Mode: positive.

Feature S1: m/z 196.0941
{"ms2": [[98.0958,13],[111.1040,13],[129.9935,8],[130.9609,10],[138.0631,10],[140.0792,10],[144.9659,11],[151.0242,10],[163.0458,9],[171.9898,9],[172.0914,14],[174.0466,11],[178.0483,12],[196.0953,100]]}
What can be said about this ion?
The ion is C8H15NNaO3+. Another ion of the same compound would help confirm this. Retention 1.9 min.

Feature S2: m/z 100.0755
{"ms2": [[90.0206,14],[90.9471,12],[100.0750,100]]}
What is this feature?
Best ion formula, uncertain: C5H10NO+. Another ion of the same compound would help confirm this. Retention 2.2 min.

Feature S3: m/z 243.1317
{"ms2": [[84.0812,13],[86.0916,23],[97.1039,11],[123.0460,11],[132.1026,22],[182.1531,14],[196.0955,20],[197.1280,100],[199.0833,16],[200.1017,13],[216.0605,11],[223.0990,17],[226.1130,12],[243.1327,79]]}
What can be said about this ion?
Small ions: 132.1026 C6H14NO2+, 84.0812 C5H10N+. Retention 2.2 min.

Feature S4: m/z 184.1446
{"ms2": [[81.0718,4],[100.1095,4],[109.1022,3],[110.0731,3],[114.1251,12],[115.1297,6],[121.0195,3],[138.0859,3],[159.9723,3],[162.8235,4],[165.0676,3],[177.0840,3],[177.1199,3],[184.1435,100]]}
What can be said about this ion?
Best ion formula, uncertain: C9H18N3O+. A better scan would help confirm this. Retention 2.4 min.

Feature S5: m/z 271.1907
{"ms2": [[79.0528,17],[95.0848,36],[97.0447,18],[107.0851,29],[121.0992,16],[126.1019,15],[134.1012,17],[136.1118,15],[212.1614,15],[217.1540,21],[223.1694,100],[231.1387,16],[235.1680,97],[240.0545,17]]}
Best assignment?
Losses from the precursor: 2 H2O to 235.1680. Small ions: 136.1118 C9H14N+, 126.1019 C6H12N3+, 107.0851 C8H11+, 95.0848 C7H11+. Retention 2.4 min.

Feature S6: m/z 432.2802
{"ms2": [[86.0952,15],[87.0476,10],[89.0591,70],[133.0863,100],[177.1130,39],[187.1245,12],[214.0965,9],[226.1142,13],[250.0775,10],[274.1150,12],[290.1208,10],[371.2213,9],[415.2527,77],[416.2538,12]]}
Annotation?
Best ion formula, uncertain: C18H42NO10+. Retention 2.5 min.
Annotated peaks: 415.2527 C18H39O10+ loss of NH3 | 177.1130 C8H17O4+ | 133.0863 C6H13O3+ | 89.0591 C4H9O2+

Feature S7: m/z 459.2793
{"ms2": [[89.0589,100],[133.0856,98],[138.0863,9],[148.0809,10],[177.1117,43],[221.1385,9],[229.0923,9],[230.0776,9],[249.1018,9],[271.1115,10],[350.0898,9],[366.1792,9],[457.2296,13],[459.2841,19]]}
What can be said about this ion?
Likely decaethylene glycol, OCCOCCOCCOCCOCCOCCOCCOCCOCCOCCO (C20H42O11, [M+H]+). Retention 2.5 min.
Annotated peaks: 459.2841 precursor | 229.0923 C7H17O8+ | 221.1385 C10H21O5+ | 177.1117 C8H17O4+ | 133.0856 C6H13O3+ | 89.0589 C4H9O2+
Ranked candidates for C20H42O11 [M+H]+: decaethylene glycol, OCCOCCOCCOCCOCCOCCOCCOCCOCCOCCO (81%) | not listed (19%)

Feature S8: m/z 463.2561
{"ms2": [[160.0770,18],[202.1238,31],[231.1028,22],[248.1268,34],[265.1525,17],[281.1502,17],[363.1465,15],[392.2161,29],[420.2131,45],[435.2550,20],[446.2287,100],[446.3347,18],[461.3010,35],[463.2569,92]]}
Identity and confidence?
Losses from the precursor: NH3 to 446.2287. Retention 2.5 min.

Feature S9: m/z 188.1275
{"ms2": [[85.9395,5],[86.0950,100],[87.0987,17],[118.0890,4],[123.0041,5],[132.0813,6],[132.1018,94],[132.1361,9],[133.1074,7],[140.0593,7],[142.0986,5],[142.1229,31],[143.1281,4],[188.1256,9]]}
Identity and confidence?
Ion C9H18NO3+, likely [M+H]+ of C9H17NO3; structure open. A better scan would help confirm this. Retention 2.6 min.
Annotated peaks: 142.1229 C8H16NO+ loss of CH2O2 | 132.1018 C6H14NO2+ loss of C3H4O

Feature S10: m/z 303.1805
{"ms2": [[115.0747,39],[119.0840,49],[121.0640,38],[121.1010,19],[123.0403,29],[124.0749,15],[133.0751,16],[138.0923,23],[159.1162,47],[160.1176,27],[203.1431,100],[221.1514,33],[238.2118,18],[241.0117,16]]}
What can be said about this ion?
Best ion formula, uncertain: C15H27O6+. Retention 2.6 min.

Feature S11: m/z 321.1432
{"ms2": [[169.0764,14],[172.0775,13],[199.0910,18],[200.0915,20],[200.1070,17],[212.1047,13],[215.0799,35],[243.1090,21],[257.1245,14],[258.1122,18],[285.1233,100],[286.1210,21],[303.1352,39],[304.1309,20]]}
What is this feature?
Ion C16H21N2O5+, likely [M+H]+ of C16H20N2O5; structure open. A better scan would help confirm this. Retention 2.7 min.
Annotated peaks: 303.1352 C16H19N2O4+ loss of H2O | 285.1233 C16H17N2O3+ loss of 2 H2O | 258.1122 C15H16NO3+ loss of CH5NO2 | 257.1245 C12H19NO5+• | 243.1090 C11H17NO5+• | 215.0799 C12H11N2O2+ | 212.1047 C11H16O4+• | 200.1070 C13H14NO+ | 200.0915 C9H14NO4+ | 169.0764 C11H9N2+
Ranked candidates for C16H20N2O5 [M+H]+: 5-(3-carboxypropanoylamino)-2-piperidin-1-ylbenzoic acid, O=C(O)CCC(=O)Nc1ccc(N2CCCCC2)c(C(=O)O)c1 (16%) | Cc1ncc(CO)c(Cc2nc(C)c(O)c(CO)c2CO)c1O (11%) | not listed (73%)

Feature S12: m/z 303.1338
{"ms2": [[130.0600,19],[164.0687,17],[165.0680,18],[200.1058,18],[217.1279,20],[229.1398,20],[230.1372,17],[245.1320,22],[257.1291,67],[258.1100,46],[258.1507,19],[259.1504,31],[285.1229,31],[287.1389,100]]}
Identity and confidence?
Losses from the precursor: H2O to 285.1229, CH2O2 to 257.1291. Retention 2.7 min.

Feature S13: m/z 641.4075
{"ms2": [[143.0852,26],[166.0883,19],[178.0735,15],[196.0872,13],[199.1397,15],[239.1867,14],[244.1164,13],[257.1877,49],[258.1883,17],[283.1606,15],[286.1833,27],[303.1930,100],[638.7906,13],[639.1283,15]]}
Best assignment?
Small ions: 143.0852 C11H11+. Retention 3.0 min.

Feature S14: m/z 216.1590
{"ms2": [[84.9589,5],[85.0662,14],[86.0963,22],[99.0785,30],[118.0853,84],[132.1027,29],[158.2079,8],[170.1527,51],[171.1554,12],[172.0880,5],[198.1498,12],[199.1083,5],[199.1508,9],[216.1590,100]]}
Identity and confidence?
Ion C11H22NO3+, likely [M+H]+ of C11H21NO3; structure open. Class: Carboxylic acids and derivatives. A better scan would help confirm this. Retention 3.0 min.
Annotated peaks: 216.1590 precursor | 198.1498 C11H20NO2+ loss of H2O | 170.1527 C10H20NO+ loss of CH2O2 | 132.1027 C6H14NO2+ loss of C5H8O | 118.0853 C5H12NO2+ loss of C6H10O | 86.0963 C5H12N+

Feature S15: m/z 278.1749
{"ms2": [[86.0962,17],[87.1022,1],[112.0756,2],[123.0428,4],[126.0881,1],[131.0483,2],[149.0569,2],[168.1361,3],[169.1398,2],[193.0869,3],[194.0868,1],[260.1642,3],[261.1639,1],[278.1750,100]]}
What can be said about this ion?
Likely O=C(CCCCc1ccc(O)c(O)c1)N1CCCCC1 (C16H23NO3, [M+H]+). Retention 3.0 min.
Annotated peaks: 278.1750 precursor | 260.1642 C16H22NO2+ loss of H2O | 193.0869 C11H13O3+ loss of C5H11N | 131.0483 C9H7O+ | 123.0428 C7H7O2+ | 112.0756 C6H10NO+ | 86.0962 C5H12N+
Ranked candidates for C16H23NO3 [M+H]+: O=C(CCCCc1ccc(O)c(O)c1)N1CCCCC1 (76%) | not listed (24%)

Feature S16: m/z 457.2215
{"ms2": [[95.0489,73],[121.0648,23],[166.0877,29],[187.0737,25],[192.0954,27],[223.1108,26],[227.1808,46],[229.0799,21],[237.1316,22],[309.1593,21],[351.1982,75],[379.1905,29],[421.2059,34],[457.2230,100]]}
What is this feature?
Best ion formula, uncertain: C26H33O7+. Retention 3.0 min.

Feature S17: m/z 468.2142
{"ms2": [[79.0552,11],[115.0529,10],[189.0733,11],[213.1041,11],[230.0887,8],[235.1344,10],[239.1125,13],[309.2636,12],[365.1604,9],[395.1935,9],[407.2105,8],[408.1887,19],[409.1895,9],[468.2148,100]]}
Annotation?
Best ion formula, uncertain: C25H30N3O6+. A better scan would help confirm this. Retention 3.1 min.
Annotated peaks: 468.2148 precursor | 408.1887 C23H26N3O4+ loss of C2H4O2 | 395.1935 C23H27N2O4+ loss of C2H3NO2 | 365.1604 C22H23NO4+• | 235.1344 C17H17N+• | 230.0887 C9H14N2O5+• | 79.0552 C6H7+

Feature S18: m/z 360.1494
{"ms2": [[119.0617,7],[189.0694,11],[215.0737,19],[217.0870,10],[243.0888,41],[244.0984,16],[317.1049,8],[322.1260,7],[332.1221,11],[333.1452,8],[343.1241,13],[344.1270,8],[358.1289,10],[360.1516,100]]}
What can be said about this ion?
Best ion formula, uncertain: C25H18N3+. Retention 3.2 min.

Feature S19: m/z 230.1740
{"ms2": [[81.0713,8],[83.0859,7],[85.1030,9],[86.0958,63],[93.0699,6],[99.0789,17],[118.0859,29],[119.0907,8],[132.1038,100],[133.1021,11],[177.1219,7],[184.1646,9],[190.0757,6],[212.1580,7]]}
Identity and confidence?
Ion C12H24NO3+, likely [M+H]+ of C12H23NO3; structure open. Retention 3.2 min.

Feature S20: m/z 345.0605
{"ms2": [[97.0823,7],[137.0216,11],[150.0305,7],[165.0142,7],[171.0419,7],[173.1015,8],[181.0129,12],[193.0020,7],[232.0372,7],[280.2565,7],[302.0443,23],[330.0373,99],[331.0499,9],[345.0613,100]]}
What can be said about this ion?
Best ion formula, uncertain: C17H13O8+. Retention 3.2 min.
Annotated peaks: 345.0613 precursor | 330.0373 C16H10O8+• | 181.0129 C8H5O5+
Ranked candidates for C17H12O8 [M+H]+: COc1cc2c(=O)oc3c(OC)c(O)cc4c(=O)oc(c1OC)c2c34 (27%) | 5,3',4'-Trihydroxy-3-methoxy-6,7-methylenedioxyflavone, COc1c(-c2ccc(O)c(O)c2)oc2cc3c(c(O)c2c1=O)OCO3 (3%) | not listed (70%)

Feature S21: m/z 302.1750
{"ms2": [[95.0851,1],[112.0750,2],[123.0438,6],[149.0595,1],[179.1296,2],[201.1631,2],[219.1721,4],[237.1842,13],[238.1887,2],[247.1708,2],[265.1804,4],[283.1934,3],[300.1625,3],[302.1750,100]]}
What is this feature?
Best ion formula, uncertain: C18H24NO3+. A better scan would help confirm this. Retention 3.2 min.

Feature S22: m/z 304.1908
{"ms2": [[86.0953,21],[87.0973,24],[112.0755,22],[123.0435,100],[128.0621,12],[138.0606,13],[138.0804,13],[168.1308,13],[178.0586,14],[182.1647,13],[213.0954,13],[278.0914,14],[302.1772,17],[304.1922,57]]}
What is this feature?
The ion is C18H26NO3+. Retention 3.3 min.

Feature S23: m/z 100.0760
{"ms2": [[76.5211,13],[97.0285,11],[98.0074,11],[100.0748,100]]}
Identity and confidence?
Best ion formula, uncertain: C5H10NO+. Retention 3.3 min.

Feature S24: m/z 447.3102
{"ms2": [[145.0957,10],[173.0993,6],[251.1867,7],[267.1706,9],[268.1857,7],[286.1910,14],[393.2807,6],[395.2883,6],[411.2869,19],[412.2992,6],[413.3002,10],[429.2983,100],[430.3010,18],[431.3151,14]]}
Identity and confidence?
Ion C27H43O5+, likely [M+H]+ of C27H42O5; structure open. Retention 3.8 min.
Annotated peaks: 429.2983 C27H41O4+ loss of H2O | 411.2869 C27H39O3+ loss of 2 H2O | 393.2807 C27H37O2+ loss of 3 H2O | 286.1910 C19H26O2+• | 251.1867 C12H27O5+
Ranked candidates for C27H42O5 [M+H]+: CC(CCC(=O)O)C1CCC2(C)C3C(=O)CC4C(C)(C)C(O)CCC4(C)C3C(=O)CC12C (23%) | CC1CCC2(OC1)OC1CC3C4CCC5CC(O)CCC5(C)C4C(=O)C(O)C3(C)C1C2C (18%) | not listed (59%)

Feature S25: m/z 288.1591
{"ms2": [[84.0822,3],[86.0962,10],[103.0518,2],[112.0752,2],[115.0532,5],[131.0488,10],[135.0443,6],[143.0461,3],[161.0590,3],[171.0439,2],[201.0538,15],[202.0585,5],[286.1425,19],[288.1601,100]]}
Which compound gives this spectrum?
Ion C17H22NO3+, likely [M+H]+ of C17H21NO3; structure open. Class: Benzodioxoles. Retention 3.8 min.
Annotated peaks: 288.1601 precursor | 201.0538 C12H9O3+ loss of C5H13N | 171.0439 C11H7O2+ | 161.0590 C10H9O2+ | 135.0443 C8H7O2+ | 131.0488 C9H7O+ | 115.0532 C9H7+ | 112.0752 C6H10NO+ | 86.0962 C5H12N+
Ranked candidates for C17H21NO3 [M+H]+: 5-(1,3-benzodioxol-5-yl)-1-piperidin-1-ylpent-4-en-1-one, O=C(CCC=Cc1ccc2c(c1)OCO2)N1CCCCC1 (in silico) (15%) | not listed (85%)

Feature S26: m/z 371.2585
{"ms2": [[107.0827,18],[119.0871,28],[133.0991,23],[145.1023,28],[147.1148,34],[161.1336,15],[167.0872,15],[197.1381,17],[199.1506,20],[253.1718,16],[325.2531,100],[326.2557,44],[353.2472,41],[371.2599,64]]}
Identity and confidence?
The ion is C24H35O3+. Some main peaks are unassigned, so the spectrum may be mixed. Retention 3.9 min.

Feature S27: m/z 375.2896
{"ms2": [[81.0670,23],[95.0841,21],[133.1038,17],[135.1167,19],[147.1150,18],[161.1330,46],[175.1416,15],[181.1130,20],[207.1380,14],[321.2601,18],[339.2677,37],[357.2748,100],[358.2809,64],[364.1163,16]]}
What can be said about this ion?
The ion is C24H39O3+. Retention 5.3 min.

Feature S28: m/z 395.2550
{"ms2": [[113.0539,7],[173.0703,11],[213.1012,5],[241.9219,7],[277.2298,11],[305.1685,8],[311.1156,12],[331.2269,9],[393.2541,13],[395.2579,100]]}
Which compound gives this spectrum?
The ion is C24H36NaO3+. Another ion of the same compound would help confirm this. Retention 5.6 min.

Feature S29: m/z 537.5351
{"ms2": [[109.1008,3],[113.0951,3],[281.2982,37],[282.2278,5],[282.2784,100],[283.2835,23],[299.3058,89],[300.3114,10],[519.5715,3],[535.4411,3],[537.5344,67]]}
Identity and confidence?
[M+H]+ of C34H68N2O2; a weak lead is N-[2-(hexadecanoylamino)ethyl]hexadecanamide, CCCCCCCCCCCCCCCC(=O)NCCNC(=O)CCCCCCCCCCCCCCC or something close to it. A better scan would help confirm this. Retention 7.5 min.
Annotated peaks: 537.5344 precursor | 299.3058 C18H39N2O+ | 282.2784 C18H36NO+
Ranked candidates for C34H68N2O2 [M+H]+: N-[2-(hexadecanoylamino)ethyl]hexadecanamide, CCCCCCCCCCCCCCCC(=O)NCCNC(=O)CCCCCCCCCCCCCCC (63%) | not listed (37%)

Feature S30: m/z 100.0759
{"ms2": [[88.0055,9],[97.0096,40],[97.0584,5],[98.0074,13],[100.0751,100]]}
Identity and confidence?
Best ion formula, uncertain: C5H10NO+. Another ion of the same compound would help confirm this. Retention 7.9 min.
